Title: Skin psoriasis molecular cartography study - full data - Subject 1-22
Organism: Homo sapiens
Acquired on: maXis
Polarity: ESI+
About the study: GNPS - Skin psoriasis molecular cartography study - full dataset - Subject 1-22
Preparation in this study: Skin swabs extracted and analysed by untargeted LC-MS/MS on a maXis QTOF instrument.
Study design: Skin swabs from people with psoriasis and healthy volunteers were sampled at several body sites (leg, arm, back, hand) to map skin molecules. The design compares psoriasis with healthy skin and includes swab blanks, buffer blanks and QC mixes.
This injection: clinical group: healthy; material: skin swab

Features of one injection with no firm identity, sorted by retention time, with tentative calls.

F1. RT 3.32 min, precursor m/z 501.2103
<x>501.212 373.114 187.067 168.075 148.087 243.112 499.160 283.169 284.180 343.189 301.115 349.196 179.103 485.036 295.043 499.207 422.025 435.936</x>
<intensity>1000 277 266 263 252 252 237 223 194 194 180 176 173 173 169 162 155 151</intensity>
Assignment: Tentative composition C25H34NaO9+. Another ion of the same compound would help confirm this.

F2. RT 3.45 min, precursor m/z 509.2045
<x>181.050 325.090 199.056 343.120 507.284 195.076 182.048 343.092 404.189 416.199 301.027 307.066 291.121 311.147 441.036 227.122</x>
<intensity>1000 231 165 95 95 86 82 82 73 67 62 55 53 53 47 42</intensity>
<ion>"C9H9O4+" "C15H17O8+" "" "C19H19O6+" "" "" "" "" "" "" "" "C11H15O10+" "C16H19O5+" "C16H23O6+" "" ""</ion>
Assignment: Likely formula C25H32O11 ([M+H]+, ion C25H33O11+). Class: Tannins. This scan alone may not settle the call.

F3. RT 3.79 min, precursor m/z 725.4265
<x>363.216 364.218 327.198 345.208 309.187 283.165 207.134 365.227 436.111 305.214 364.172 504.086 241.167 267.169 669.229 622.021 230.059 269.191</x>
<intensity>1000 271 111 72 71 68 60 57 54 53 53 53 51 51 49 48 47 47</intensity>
<ion>"C21H31O5+" "" "C21H27O3+" "C21H29O4+" "" "" "" "C28H29+" "" "" "" "" "" "" "" "" "" "C19H25O+"</ion>
Assignment: Tentative composition C42H61O10+.

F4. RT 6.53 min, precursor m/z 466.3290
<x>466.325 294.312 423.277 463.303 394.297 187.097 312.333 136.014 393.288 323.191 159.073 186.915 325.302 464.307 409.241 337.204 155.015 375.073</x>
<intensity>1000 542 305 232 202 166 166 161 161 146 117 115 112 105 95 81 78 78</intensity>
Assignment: The ion is C23H49NO6P+. This scan alone may not settle the call.
